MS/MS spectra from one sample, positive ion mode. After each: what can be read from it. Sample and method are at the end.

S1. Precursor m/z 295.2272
m/z 71.0859 I 37.1 <C5H11+>
m/z 79.0545 I 32.3 <C6H7+>
m/z 81.0700 I 46.2 <C6H9+>
m/z 83.0857 I 28.4 <C6H11+>
m/z 91.0543 I 25.2 <C7H7+>
m/z 93.0700 I 41.4 <C7H9+>
m/z 95.0491 I 25.8 <C6H7O+>
m/z 95.0855 I 40.4 <C7H11+>
m/z 97.1012 I 35.8 <C7H13+>
m/z 99.0806 I 35.0 <C6H11O+>
m/z 105.0698 I 25.2 <C8H9+>
m/z 107.0857 I 45.4 <C8H11+>
m/z 109.1012 I 27.3 <C8H13+>
m/z 113.0598 I 22.2 <C6H9O2+>
m/z 119.0857 I 22.9 <C9H11+>
m/z 121.1011 I 22.0
m/z 125.0962 I 29.3 <C8H13O+>
m/z 135.1171 I 20.8
m/z 147.1170 I 17.6 <C11H15+>
m/z 149.1326 I 16.8 <C11H17+>
m/z 151.1120 I 52.0 <C10H15O+>
m/z 161.1324 I 18.7 <C12H17+>
m/z 163.1115 I 18.1 <C11H15O+>
m/z 179.1432 I 16.9 <C12H19O+>
m/z 189.1119 I 17.8
m/z 259.2068 I 17.6
m/z 277.2162 I 100.0 <C18H29O2+ (loss of H2O)>
m/z 295.2267 I 38.0 <C18H31O3+ precursor>
Assignment: Ion C18H31O3+, likely [M+H]+ of C18H30O3; structure open. (p = 0.96). Retention time: 808 s.

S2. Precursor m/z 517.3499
m/z 81.0701 I 6.6 <C6H9+>
m/z 93.0703 I 3.1
m/z 95.0856 I 6.4 <C7H11+>
m/z 109.1013 I 3.5
m/z 264.7848 I 3.3
m/z 265.1776 I 84.8 <C14H26NaO3+>
m/z 275.1989 I 14.2 <C16H28NaO2+>
m/z 403.9289 I 3.3
m/z 412.8152 I 3.2
m/z 457.2653 I 6.1
m/z 457.3287 I 100.0 <C27H46NaO4+ (loss of C2H4O2)>
Assignment: Tentative composition C29H50NaO6+. (p = 0.59). Retention time: 808 s.

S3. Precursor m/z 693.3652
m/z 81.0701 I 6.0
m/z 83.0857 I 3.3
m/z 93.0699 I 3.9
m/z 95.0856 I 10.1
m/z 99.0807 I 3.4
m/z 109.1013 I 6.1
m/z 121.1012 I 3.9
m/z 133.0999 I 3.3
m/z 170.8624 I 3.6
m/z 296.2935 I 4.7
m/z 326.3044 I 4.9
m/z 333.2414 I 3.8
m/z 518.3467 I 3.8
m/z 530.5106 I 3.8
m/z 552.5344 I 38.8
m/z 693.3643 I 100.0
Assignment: Tentative composition C38H55ClN2NaO6+. This ion alone may not settle the call. Retention time: 810 s.

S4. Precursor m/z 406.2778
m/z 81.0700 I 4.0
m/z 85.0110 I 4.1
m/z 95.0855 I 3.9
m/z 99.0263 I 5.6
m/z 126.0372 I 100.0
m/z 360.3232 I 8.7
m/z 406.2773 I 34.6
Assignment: Tentative formulas, best first: C24H40NO2S+ (score 0.26, explains 73%). Retention time: 811 s.

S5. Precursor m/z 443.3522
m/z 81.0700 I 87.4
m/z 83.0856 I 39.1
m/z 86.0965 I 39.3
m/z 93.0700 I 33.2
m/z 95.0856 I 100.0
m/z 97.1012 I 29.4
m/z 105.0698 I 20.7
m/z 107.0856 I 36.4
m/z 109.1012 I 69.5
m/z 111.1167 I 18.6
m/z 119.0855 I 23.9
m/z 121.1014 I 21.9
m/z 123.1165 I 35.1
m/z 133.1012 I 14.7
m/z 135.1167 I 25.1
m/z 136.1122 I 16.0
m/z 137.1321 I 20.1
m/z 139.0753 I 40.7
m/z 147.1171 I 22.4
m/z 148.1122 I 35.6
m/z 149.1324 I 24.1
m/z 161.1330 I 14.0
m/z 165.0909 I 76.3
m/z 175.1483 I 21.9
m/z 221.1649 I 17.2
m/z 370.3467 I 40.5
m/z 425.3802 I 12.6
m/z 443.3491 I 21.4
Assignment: Small ions: 161.1330 C12H17+, 149.1324 C11H17+, 148.1122 C10H14N+, 147.1171 C11H15+, 137.1321 C10H17+, 136.1122 C9H14N+, 133.1012 C10H13+, 123.1165 C9H15+, 119.0855 C9H11+, 111.1167 C8H15+, 109.1012 C8H13+, 107.0856 C8H11+, 105.0698 C8H9+, 97.1012 C7H13+, 95.0856 C7H11+, 93.0700 C7H9+, 86.0965 C5H12N+, 83.0856 C6H11+, 81.0700 C6H9+. Commonly read as 86.0965 (leucine or isoleucine immonium), though other structures fit. Retention time: 811 s.

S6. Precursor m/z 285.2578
m/z 79.0543 I 8.0 <C6H7+>
m/z 81.0701 I 16.2 <C6H9+>
m/z 91.0543 I 12.2 <C7H7+>
m/z 93.0700 I 12.5 <C7H9+>
m/z 95.0854 I 18.2 <C7H11+>
m/z 105.0700 I 12.0 <C8H9+>
m/z 107.0857 I 10.2 <C8H11+>
m/z 109.1012 I 13.2 <C8H13+>
m/z 115.9643 I 15.6
m/z 116.9719 I 24.0
m/z 119.0856 I 9.6 <C9H11+>
m/z 131.0854 I 20.2 <C10H11+>
m/z 133.1012 I 16.2 <C10H13+>
m/z 135.1166 I 8.3
m/z 145.1014 I 21.4 <C11H13+>
m/z 147.1167 I 19.0 <C11H15+>
m/z 159.1165 I 16.9 <C12H15+>
m/z 173.1330 I 17.1 <C13H17+>
m/z 187.1475 I 9.4 <C14H19+ (loss of C7H14)>
m/z 201.1636 I 8.0 <C15H21+ (loss of C6H12)>
m/z 203.1790 I 8.4 <C15H23+ (loss of C6H10)>
m/z 210.8844 I 15.9
m/z 215.1796 I 8.2 <C16H23+ (loss of C5H10)>
m/z 228.8945 I 19.2
m/z 233.9001 I 49.7
m/z 238.8778 I 17.8
m/z 261.8951 I 44.6
m/z 285.2590 I 100.0 <C21H33+ precursor>
Assignment: Composition C21H33+; not identified further. (p = 0.90). Retention time: 812 s.

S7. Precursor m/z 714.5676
m/z 76.0396 I 24.9 <C2H6NO2+>
m/z 81.0701 I 8.9 <C6H9+>
m/z 91.0541 I 5.3 <C7H7+>
m/z 93.0699 I 11.6 <C7H9+>
m/z 95.0855 I 12.7 <C7H11+>
m/z 105.0699 I 9.3 <C8H9+>
m/z 107.0854 I 12.1 <C8H11+>
m/z 109.1011 I 10.8 <C8H13+>
m/z 119.0854 I 10.6 <C9H11+>
m/z 121.1011 I 8.5
m/z 133.1012 I 11.3 <C10H13+>
m/z 135.1167 I 7.0
m/z 145.1011 I 7.3 <C11H13+>
m/z 147.1169 I 8.2 <C11H15+>
m/z 149.1324 I 8.5 <C11H17+>
m/z 158.0812 I 13.6 <C7H12NO3+>
m/z 159.1166 I 8.3 <C12H15+>
m/z 161.1326 I 7.2 <C12H17+>
m/z 173.1326 I 7.3 <C13H17+>
m/z 175.1479 I 6.6 <C13H19+>
m/z 187.1481 I 5.1 <C14H19+>
m/z 201.1640 I 19.8 <C15H21+>
m/z 211.1478 I 6.6 <C16H19+>
m/z 215.1792 I 22.9 <C16H23+>
m/z 243.1741 I 7.4 <C17H23O+>
m/z 321.2567 I 12.9 <C24H33+>
m/z 339.2689 I 23.5 <C24H35O+>
m/z 414.3003 I 100.0 <C26H40NO3+>
Assignment: Ion C44H76NO6+, likely [M+H]+ of C44H75NO6; structure open. (p = 0.80). Retention time: 812 s.
Structure candidates for C44H75NO6 [M+H]+, most likely first: CCCCCCCCC=CCCCCCCCC(=O)OC1CCC2(C)C(CCC3C2CC(O)C2(C)C(C(C)CCC(=O)NCC(=O)O)CCC32)C1 (in silico) 12%; CCCCCCCCC=CCCCCCCCC(=O)OC1CC2CC(O)CCC2(C)C2CCC3(C)C(C(C)CCC(=O)NCC(=O)O)CCC3C12 (in silico) 4%; something else 84%

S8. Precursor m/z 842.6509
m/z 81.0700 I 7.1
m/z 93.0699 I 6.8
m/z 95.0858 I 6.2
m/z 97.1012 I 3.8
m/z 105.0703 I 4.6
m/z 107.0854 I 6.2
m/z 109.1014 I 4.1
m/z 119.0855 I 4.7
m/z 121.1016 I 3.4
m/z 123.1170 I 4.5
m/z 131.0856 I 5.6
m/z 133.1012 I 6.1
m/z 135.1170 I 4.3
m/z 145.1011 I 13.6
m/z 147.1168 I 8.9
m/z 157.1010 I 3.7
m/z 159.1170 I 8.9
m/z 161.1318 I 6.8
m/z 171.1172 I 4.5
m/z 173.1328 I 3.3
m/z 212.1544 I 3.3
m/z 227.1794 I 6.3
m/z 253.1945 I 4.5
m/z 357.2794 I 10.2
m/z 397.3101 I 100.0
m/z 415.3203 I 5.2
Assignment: Small ions: 159.1170 C12H15+, 147.1168 C11H15+, 145.1011 C11H13+, 133.1012 C10H13+, 131.0856 C10H11+, 107.0854 C8H11+, 95.0858 C7H11+, 93.0699 C7H9+, 81.0700 C6H9+. Retention time: 818 s.

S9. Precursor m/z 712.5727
m/z 71.0858 I 10.7 <C5H11+>
m/z 79.0545 I 26.8 <C6H7+>
m/z 81.0336 I 73.2 <C5H5O+>
m/z 81.0702 I 30.3 <C6H9+>
m/z 83.0491 I 10.7 <C5H7O+>
m/z 83.0857 I 15.4 <C6H11+>
m/z 91.0541 I 13.1 <C7H7+>
m/z 93.0698 I 31.0 <C7H9+>
m/z 95.0493 I 13.3 <C6H7O+>
m/z 95.0855 I 24.1 <C7H11+>
m/z 107.0856 I 16.9 <C8H11+>
m/z 109.1012 I 12.4 <C8H13+>
m/z 117.0699 I 14.6 <C9H9+>
m/z 119.0855 I 11.6 <C9H11+>
m/z 121.0647 I 21.3 <C8H9O+>
m/z 121.1014 I 32.3
m/z 131.0854 I 24.1 <C10H11+>
m/z 133.1010 I 20.4 <C10H13+>
m/z 135.1162 I 16.2
m/z 147.1166 I 13.0 <C11H15+>
m/z 159.1166 I 11.1 <C12H15+>
m/z 193.1227 I 24.8 <C12H17O2+>
m/z 195.1377 I 90.0 <C12H19O2+>
m/z 211.1326 I 27.3 <C12H19O3+>
m/z 219.1751 I 14.4 <C15H23O+>
m/z 264.2692 I 12.4 <C18H34N+>
m/z 299.2361 I 17.8 <C21H31O+>
m/z 317.2477 I 100.0 <C21H33O2+>
Assignment: Tentative composition C41H78NO8+. (p = 0.53). Retention time: 821 s.

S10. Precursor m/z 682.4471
m/z 81.0701 I 52.0 <C6H9+>
m/z 93.0701 I 20.8 <C7H9+>
m/z 95.0855 I 99.4 <C7H11+>
m/z 105.0700 I 21.7 <C8H9+>
m/z 107.0856 I 49.9 <C8H11+>
m/z 109.1012 I 100.0 <C8H13+>
m/z 119.0855 I 50.7 <C9H11+>
m/z 120.0443 I 27.3 <C7H6NO+>
m/z 121.1010 I 35.1
m/z 123.1168 I 24.1 <C9H15+>
m/z 133.1012 I 32.0 <C10H13+>
m/z 135.1169 I 16.4
m/z 138.0549 I 58.2 <C7H8NO2+>
m/z 145.1014 I 18.8 <C11H13+>
m/z 147.1168 I 31.7 <C11H15+>
m/z 149.1326 I 12.1 <C11H17+>
m/z 159.1166 I 19.0 <C12H15+>
m/z 161.1326 I 17.1 <C12H17+>
m/z 187.1479 I 16.8 <C14H19+>
m/z 189.1637 I 64.1 <C14H21+>
m/z 201.1635 I 32.4 <C15H21+>
m/z 203.1795 I 50.8 <C15H23+>
m/z 213.1638 I 12.9 <C16H21+>
m/z 215.1804 I 18.2 <C16H23+>
m/z 217.1950 I 24.6 <C16H25+>
m/z 405.3509 I 47.3 <C30H45+>
m/z 423.3623 I 22.1 <C30H47O+>
m/z 527.3881 I 43.7 <C37H51O2+>
Assignment: Tentatively 7-Epizucchini factor A, CC1(COC(=O)c2ccccc2)CCC2(C)CCC3(C)C4=C(CCC3(C)C2C1)C1(C)CCC(OC(=O)c2ccc(N)cc2)C(C)(C)C1CC4O or a related isomer (C44H59NO5, [M+H]+). (p = 0.51). Retention time: 822 s.
Structure candidates for C44H59NO5 [M+H]+, most likely first: 7-Epizucchini factor A, CC1(COC(=O)c2ccccc2)CCC2(C)CCC3(C)C4=C(CCC3(C)C2C1)C1(C)CCC(OC(=O)c2ccc(N)cc2)C(C)(C)C1CC4O 42%; something else 58%

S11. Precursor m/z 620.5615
m/z 79.0545 I 23.4 <C6H7+>
m/z 81.0337 I 65.1 <C5H5O+>
m/z 81.0701 I 57.6 <C6H9+>
m/z 83.0856 I 24.1 <C6H11+>
m/z 87.0445 I 14.4 <C4H7O2+>
m/z 91.0541 I 23.5 <C7H7+>
m/z 93.0701 I 36.2 <C7H9+>
m/z 95.0490 I 23.4 <C6H7O+>
m/z 95.0856 I 67.6 <C7H11+>
m/z 97.1013 I 18.4 <C7H13+>
m/z 105.0698 I 27.2 <C8H9+>
m/z 107.0856 I 40.0 <C8H11+>
m/z 109.1012 I 34.9 <C8H13+>
m/z 117.0697 I 16.6 <C9H9+>
m/z 119.0859 I 18.8 <C9H11+>
m/z 121.1013 I 41.6
m/z 123.0803 I 20.3 <C8H11O+>
m/z 123.1170 I 14.9 <C9H15+>
m/z 131.0854 I 24.7 <C10H11+>
m/z 133.1012 I 24.7 <C10H13+>
m/z 135.1170 I 28.7
m/z 137.0956 I 12.7 <C9H13O+>
m/z 149.1328 I 18.1 <C11H17+>
m/z 285.2575 I 23.4 <C21H33+>
m/z 303.2684 I 100.0 <C21H35O+>
m/z 321.2793 I 15.5 <C21H37O2+>
m/z 339.2503 I 34.3
m/z 340.2552 I 28.7
Assignment: Tentative composition C39H74NO4+. Retention time: 824 s.

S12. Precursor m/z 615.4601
m/z 88.8661 I 3.1
m/z 195.0989 I 79.7 <C9H16NaO3+>
m/z 218.9253 I 3.0
m/z 301.7519 I 3.3
m/z 303.2305 I 6.6 <C18H32NaO2+>
m/z 335.2192 I 100.0 <C18H32NaO4+>
m/z 342.1107 I 3.4
m/z 488.7424 I 3.4
m/z 615.4581 I 89.7 <C36H64NaO6+ precursor>
Assignment: Tentative composition C36H64NaO6+. (p = 0.74). Retention time: 826 s.

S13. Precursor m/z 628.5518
m/z 81.0336 I 3.5
m/z 83.0493 I 5.7 <C5H7O+>
m/z 87.0440 I 3.2
m/z 91.0573 I 8.1
m/z 95.0492 I 57.7 <C6H7O+>
m/z 95.0855 I 6.3 <C7H11+>
m/z 113.0597 I 36.2 <C6H9O2+>
m/z 121.1014 I 3.2
m/z 225.0445 I 4.1
m/z 277.2527 I 100.0 <C19H33O+>
m/z 285.0106 I 4.5
m/z 295.2632 I 37.2 <C19H35O2+>
m/z 299.0618 I 5.1
m/z 355.0702 I 9.8
m/z 371.1036 I 3.1
Assignment: Ion C37H74NO6+, likely [M+NH4]+ of C37H70O6; structure open. (p = 0.84). Retention time: 829 s.

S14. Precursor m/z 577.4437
m/z 71.0859 I 7.5 <C5H11+>
m/z 81.0699 I 27.7 <C6H9+>
m/z 83.0856 I 8.9 <C6H11+>
m/z 93.0697 I 9.6 <C7H9+>
m/z 95.0855 I 28.2 <C7H11+>
m/z 97.1012 I 17.3 <C7H13+>
m/z 102.0292 I 4.6
m/z 107.0854 I 11.6 <C8H11+>
m/z 108.9123 I 4.9
m/z 109.1012 I 9.8 <C8H13+>
m/z 112.9220 I 5.6
m/z 117.0693 I 5.2 <C9H9+>
m/z 135.1167 I 15.5
m/z 149.1335 I 6.5 <C11H17+>
m/z 161.1337 I 5.5
m/z 283.1890 I 15.3 <C14H28NaO4+>
m/z 293.1371 I 7.0 <C14H22NaO5+>
m/z 309.2023 I 7.2
m/z 311.2184 I 9.4 <C16H32NaO4+>
m/z 353.2663 I 100.0 <C19H38NaO4+>
m/z 367.1351 I 5.2
m/z 389.9962 I 5.3
m/z 397.3981 I 7.0
m/z 559.4749 I 7.8
m/z 577.4425 I 92.7 <C33H62NaO6+ precursor>
Assignment: Tentative composition C33H62NaO6+. This spectrum alone may not be enough to confirm it. (p = 0.55). Retention time: 830 s.

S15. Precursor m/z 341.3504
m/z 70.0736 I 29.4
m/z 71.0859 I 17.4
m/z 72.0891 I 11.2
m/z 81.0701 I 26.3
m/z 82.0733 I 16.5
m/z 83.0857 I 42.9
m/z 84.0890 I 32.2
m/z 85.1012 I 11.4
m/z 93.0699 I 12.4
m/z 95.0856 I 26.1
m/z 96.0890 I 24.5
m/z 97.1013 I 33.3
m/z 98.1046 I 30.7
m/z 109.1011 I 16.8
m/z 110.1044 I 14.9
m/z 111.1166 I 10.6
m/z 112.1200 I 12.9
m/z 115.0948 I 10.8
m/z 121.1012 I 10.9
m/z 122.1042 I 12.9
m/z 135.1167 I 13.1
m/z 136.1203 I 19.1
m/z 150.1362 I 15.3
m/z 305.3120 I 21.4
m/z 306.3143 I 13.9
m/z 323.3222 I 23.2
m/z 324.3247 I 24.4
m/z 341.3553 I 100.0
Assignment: Mass differences fit NH3 to 324.3247. Small ions: 111.1166 C8H15+, 109.1011 C8H13+, 97.1013 C7H13+, 95.0856 C7H11+, 93.0699 C7H9+, 85.1012 C6H13+, 83.0857 C6H11+, 81.0701 C6H9+, 71.0859 C5H11+. Retention time: 835 s.

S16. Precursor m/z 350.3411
m/z 70.0654 I 1.1
m/z 84.0810 I 2.9 <C5H10N+>
m/z 86.0965 I 31.9 <C5H12N+>
m/z 90.9769 I 1.1
m/z 112.0758 I 23.0 <C6H10NO+>
m/z 154.1225 I 3.4 <C9H16NO+>
m/z 168.1383 I 2.3 <C10H18NO+>
m/z 182.1539 I 1.4 <C11H20NO+>
m/z 210.1850 I 1.1
m/z 350.3419 I 100.0 <C23H44NO+ precursor>
Assignment: Likely the lipid FA 18:1 amide of piperidine (C23H43NO, [M+H]+). (p = 0.81). Retention time: 836 s.

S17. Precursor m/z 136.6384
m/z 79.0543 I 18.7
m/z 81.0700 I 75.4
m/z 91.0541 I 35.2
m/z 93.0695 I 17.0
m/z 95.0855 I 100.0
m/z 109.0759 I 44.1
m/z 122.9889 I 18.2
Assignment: No annotation. Retention time: 836 s.

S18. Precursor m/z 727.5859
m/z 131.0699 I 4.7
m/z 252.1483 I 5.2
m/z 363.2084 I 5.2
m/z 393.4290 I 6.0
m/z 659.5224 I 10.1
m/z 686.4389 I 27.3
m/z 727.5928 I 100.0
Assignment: Mass differences fit C5H8 to 659.5224. Small ions: 131.0699 C6H11O3+. Retention time: 839 s.

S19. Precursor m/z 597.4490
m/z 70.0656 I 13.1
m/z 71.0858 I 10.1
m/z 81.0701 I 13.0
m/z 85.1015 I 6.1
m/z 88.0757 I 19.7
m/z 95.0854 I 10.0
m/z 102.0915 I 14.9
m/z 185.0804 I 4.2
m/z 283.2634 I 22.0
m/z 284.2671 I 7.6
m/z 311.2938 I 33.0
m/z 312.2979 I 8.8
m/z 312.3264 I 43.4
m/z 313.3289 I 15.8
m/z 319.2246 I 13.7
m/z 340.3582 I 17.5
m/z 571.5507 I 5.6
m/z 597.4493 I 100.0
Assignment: Small ions: 102.0915 C5H12NO+, 95.0854 C7H11+, 88.0757 C4H10NO+, 85.1015 C6H13+, 81.0701 C6H9+, 71.0858 C5H11+, 70.0656 C4H8N+. Commonly read as 70.0656 (proline immonium), though other structures fit. Tentative formulas, best first: C33H61N2O7+ (score 0.18, explains 75%). Retention time: 841 s.

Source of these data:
The study covers: Homo sapiens, Solanum lycopersicum
Instrument: Q Exactive
Method: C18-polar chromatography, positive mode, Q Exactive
Group: mixture percent fecal 1_fecal 2_tomato_serum: 50_50_0_0
Extract: 70/30 methanol/water, SPE
Material: mixture of extracts
Title: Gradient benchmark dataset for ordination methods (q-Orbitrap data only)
